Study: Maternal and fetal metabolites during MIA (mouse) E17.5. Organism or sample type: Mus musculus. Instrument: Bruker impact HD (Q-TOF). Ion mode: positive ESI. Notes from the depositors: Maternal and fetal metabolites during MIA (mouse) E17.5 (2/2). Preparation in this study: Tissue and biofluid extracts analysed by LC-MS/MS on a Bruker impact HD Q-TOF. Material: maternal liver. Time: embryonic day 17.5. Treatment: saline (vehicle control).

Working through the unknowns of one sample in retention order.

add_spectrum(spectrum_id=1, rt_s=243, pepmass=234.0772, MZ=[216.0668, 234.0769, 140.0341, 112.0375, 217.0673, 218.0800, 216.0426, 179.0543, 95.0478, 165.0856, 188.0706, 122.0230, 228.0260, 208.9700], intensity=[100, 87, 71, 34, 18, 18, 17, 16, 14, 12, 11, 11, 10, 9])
Ion C12H12NO4+, likely [M+H]+ of C12H11NO4; structure open. Estimated probability 0.74.
Peak assignments: m/z 122.0230 C6H4NO2+ | m/z 140.0341 C6H6NO3+ | m/z 188.0706 C11H10NO2+ | m/z 216.0426 C12H8O4+• | m/z 216.0668 C12H10NO3+ | m/z 234.0769 C12H12NO4+ precursor

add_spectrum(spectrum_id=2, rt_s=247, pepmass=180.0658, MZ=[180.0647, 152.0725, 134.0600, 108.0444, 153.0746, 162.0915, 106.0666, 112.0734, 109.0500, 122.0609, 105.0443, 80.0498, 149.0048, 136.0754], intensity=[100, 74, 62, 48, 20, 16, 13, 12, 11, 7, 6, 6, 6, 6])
The ion is C9H10NO3+. May be an in-source fragment.

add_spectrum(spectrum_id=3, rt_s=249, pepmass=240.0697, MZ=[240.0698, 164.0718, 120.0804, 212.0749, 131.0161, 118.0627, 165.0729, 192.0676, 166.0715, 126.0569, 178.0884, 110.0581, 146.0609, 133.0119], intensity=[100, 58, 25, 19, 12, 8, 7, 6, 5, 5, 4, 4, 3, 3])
Best ion formula, uncertain: C11H14NO3S+. Another ion of the same compound would help confirm this. Estimated probability 0.79.
Peak assignments: m/z 120.0804 C8H10N+ | m/z 131.0161 C5H7O2S+ | m/z 146.0609 C9H8NO+ | m/z 164.0718 C9H10NO2+ | m/z 212.0749 C10H14NO2S+ | m/z 240.0698 C11H14NO3S+ precursor

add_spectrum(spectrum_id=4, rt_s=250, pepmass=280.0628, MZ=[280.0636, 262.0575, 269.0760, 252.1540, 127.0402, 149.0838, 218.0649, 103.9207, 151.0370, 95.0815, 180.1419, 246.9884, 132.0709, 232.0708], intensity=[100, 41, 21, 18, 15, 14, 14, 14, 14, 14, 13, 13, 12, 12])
Best ion formula, uncertain: C11H15NNaO4S+. Another ion of the same compound would help confirm this.

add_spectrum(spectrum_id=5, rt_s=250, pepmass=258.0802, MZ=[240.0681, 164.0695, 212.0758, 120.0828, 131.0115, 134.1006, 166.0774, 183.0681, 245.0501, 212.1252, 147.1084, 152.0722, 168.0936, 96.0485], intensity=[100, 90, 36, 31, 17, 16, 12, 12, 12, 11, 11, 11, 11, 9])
Ion C11H16NO4S+, likely [M+H]+ of C11H15NO4S; structure open.

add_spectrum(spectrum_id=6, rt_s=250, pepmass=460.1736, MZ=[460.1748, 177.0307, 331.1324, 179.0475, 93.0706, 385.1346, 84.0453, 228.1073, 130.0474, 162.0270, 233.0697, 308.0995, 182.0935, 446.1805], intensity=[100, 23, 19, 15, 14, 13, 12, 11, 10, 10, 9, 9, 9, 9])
Small ions: 93.0706 C7H9+, 84.0453 C4H6NO+. Possible markers: 84.0453 (glutamate or glutamine fragment). No confident formula. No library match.

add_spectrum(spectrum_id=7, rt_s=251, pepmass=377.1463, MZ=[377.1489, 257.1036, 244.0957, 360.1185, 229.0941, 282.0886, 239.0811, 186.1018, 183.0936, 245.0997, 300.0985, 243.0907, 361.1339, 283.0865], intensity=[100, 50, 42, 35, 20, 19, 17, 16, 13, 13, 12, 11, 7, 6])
Mass differences fit NH3 to 360.1185. No confident formula. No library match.

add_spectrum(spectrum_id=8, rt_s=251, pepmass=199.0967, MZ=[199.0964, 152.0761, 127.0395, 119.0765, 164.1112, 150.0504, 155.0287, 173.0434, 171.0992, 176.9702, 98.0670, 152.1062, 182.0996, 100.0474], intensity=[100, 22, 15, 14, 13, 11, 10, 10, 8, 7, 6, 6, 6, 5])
Best ion formula, uncertain: C10H15O4+. Another ion of the same compound would help confirm this.

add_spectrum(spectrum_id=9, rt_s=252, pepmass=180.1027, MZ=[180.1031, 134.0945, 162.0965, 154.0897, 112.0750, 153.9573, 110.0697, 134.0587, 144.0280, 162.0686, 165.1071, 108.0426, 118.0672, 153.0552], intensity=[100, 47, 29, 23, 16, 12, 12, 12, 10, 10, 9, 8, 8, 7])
Best ion formula, uncertain: C10H14NO2+.

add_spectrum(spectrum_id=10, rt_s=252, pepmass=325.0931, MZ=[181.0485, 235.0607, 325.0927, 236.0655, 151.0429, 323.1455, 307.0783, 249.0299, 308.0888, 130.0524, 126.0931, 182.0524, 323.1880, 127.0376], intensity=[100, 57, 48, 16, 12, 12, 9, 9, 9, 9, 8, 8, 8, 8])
Best ion formula, uncertain: C15H17O8+.

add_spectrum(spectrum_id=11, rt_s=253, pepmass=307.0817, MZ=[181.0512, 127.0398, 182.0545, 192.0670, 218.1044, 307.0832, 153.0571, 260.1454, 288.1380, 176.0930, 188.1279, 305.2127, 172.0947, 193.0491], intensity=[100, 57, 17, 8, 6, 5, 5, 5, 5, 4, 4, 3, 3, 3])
Best ion formula, uncertain: C15H15O7+. A better scan would help confirm this.

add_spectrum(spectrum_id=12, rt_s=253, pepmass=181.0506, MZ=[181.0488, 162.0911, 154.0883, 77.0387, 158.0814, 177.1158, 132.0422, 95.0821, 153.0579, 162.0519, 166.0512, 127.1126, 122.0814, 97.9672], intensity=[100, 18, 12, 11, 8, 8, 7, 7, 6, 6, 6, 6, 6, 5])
Small ions: 77.0387 C6H5+. No confident formula. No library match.

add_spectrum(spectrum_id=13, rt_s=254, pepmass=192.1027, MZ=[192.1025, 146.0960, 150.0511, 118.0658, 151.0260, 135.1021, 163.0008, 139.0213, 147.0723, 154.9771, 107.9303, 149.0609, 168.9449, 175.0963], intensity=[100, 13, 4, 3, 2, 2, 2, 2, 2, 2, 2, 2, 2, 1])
The ion is C11H14NO2+.

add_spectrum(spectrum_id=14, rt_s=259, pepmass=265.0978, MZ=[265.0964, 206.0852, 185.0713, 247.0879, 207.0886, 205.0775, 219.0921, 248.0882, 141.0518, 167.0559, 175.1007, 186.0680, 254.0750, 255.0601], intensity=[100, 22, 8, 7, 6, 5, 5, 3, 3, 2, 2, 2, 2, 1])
Ion C16H13N2O2+, likely [M+H]+ of C16H12N2O2; structure open. A better scan would help confirm this. Estimated probability 0.75.
Chance of each structure for C16H12N2O2 [M+H]+: 34% Perlolyrine, OCc1ccc(-c2nccc3c2[nH]c2ccccc23)o1 | 5% OCc1ccc(-c2nccc3[nH]c4ccccc4c23)o1 | 4% [2-(9H-pyrido[3,4-b]indol-1-yl)furan-3-yl]methanol, OCc1ccoc1-c1nccc2c1[nH]c1ccccc12 | 57% other
Peak assignments: m/z 185.0713 C11H9N2O+ | m/z 205.0775 C14H9N2+ | m/z 206.0852 C14H10N2+• | m/z 219.0921 C15H11N2+ | m/z 247.0879 C16H11N2O+ | m/z 265.0964 C16H13N2O2+ precursor

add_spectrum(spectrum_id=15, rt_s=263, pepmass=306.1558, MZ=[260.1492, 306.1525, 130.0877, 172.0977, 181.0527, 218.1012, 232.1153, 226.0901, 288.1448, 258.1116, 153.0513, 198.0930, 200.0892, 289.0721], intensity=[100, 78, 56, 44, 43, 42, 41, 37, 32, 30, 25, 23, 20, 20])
Mass differences fit H2O to 288.1448, CH2O2 to 260.1492. Small ions: 172.0977 C8H14NO3+. No confident formula. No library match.

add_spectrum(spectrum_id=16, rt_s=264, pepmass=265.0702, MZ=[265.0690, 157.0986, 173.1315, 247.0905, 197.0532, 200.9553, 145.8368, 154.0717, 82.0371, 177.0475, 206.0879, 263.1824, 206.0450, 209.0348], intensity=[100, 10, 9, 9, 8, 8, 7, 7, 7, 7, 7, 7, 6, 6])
The ion is C12H10N4NaO2+. Another ion of the same compound would help confirm this.

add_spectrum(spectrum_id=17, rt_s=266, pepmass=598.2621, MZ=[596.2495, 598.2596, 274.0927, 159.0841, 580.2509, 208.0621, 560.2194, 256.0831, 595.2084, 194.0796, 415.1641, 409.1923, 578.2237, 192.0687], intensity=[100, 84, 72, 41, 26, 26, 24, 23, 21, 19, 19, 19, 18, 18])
Mass differences fit H2O to 580.2509. No confident formula. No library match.

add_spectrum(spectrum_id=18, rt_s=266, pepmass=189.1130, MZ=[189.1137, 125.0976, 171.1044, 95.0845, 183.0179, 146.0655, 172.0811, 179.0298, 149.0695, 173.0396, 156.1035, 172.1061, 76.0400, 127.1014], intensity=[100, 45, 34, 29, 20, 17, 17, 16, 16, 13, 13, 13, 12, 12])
The ion is C9H17O4+. A better scan would help confirm this.

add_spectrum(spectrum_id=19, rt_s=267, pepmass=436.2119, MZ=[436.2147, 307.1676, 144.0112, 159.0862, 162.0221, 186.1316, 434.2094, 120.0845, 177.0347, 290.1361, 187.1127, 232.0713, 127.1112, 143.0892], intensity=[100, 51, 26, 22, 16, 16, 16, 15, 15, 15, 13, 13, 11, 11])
Mass differences fit C5H7NO3 to 307.1676. No confident formula. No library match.

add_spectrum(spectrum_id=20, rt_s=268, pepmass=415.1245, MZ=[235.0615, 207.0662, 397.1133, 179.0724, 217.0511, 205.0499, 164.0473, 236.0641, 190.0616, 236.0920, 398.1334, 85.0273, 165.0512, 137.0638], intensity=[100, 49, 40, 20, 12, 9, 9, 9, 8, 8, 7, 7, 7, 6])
Ion C18H23O11+, likely [M+H]+ of C18H22O11; structure open. Estimated probability 0.79.
Peak assignments: m/z 205.0499 C11H9O4+ | m/z 207.0662 C11H11O4+ | m/z 217.0511 C12H9O4+ | m/z 235.0615 C12H11O5+ | m/z 397.1133 C18H21O10+

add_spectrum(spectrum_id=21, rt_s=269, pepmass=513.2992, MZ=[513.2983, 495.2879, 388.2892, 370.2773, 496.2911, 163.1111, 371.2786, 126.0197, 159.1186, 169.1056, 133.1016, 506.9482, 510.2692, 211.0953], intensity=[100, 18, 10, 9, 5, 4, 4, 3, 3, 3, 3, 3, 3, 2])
Best ion formula, uncertain: C27H46O7P+. Another ion of the same compound would help confirm this.

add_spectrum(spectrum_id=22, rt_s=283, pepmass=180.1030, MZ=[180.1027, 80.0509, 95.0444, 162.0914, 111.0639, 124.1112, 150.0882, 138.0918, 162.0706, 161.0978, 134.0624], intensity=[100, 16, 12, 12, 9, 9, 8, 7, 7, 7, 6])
Best ion formula, uncertain: C10H14NO2+.

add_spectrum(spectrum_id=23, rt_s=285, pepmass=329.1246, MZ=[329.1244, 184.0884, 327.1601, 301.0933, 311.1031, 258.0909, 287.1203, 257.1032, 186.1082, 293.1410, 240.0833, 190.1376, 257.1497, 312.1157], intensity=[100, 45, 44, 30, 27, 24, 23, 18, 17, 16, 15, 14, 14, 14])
Mass differences fit C2H4 to 301.0933. No confident formula. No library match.

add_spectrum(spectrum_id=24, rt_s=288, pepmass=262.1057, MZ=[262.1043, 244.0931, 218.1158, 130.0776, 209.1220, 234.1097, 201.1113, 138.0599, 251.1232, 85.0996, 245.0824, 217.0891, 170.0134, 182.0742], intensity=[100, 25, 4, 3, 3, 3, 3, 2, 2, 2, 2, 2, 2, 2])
Best ion formula, uncertain: C12H17NNaO4+. Another ion of the same compound would help confirm this.

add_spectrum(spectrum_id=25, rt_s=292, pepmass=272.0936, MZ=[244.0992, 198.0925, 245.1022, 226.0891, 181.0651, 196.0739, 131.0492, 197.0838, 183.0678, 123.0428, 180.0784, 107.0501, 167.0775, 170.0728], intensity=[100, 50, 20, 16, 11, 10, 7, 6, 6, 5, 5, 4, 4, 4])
Mass differences fit CO to 244.0992, C2H2O3 to 198.0925. No confident formula. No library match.

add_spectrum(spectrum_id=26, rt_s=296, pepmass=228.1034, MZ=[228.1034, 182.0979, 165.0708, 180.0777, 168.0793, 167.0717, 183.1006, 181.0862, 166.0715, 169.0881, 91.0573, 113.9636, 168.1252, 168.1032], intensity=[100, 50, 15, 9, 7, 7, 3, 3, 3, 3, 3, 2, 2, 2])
Best ion formula, uncertain: C14H14NO2+. This spectrum alone may not be enough to confirm it.

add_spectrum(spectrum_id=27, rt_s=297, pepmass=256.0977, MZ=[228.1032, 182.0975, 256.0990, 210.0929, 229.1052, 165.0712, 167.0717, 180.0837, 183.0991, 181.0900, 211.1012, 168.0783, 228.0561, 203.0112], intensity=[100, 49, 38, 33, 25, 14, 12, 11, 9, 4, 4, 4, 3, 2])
Mass differences fit CO to 228.1032, CH2O2 to 210.0929, C2H2O3 to 182.0975. No confident formula. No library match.

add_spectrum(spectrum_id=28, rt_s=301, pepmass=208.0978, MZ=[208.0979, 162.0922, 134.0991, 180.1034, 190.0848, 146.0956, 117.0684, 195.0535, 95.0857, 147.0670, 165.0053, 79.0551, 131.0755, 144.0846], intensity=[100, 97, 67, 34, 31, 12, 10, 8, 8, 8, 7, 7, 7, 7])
The ion is C11H14NO3+. A better scan would help confirm this.

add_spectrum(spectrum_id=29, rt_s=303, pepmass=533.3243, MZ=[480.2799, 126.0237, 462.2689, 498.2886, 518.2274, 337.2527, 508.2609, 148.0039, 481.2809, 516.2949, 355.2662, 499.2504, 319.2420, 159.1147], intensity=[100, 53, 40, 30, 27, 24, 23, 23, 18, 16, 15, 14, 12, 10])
Tentatively taurohyocholic acid, CC(CCC(=O)NCCS(=O)(=O)O)C1CCC2C3C(O)C(O)C4CC(O)CCC4(C)C3CCC12C or a related isomer (C26H45NO7S, [M+NH4]+). Estimated probability 0.56.
Peak assignments: m/z 355.2662 C21H39O2S+ | m/z 462.2689 C26H40NO4S+ | m/z 480.2799 C26H42NO5S+ | m/z 498.2886 C26H44NO6S+
